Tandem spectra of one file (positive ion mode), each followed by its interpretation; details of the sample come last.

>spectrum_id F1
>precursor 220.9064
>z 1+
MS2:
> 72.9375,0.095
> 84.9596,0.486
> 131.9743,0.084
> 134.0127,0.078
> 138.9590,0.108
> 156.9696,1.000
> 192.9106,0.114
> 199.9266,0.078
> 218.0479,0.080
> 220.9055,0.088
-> Reads as inorganic or metal-containing ion. Confidence 0.80. RT 12.2 min.

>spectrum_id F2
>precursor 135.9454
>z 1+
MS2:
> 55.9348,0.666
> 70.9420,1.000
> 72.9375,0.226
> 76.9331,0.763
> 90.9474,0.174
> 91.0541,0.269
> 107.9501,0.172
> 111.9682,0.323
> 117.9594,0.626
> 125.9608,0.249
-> Reads as inorganic or metal-containing ion. Confidence 0.80. RT 12.2 min.

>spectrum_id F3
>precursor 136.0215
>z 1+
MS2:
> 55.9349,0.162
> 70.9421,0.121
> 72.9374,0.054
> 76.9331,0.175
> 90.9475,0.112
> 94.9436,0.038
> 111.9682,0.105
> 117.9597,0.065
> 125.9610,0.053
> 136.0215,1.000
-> Reads as inorganic or metal-containing ion. Confidence 0.80. RT 12.3 min.

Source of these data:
Source: Homo sapiens
Instrument: Q Exactive
Material: blood plasma
Method: C18 positive mode Q Exactive
Time: Visit2
Clinical group: sleep deprivation
Extract: methanol-water (4:1)
Sampling clock time: 11:15
Study: ONR Primary - Human-Plasma
Tags: GNPS, metabolomics, sleep, humans
Accession: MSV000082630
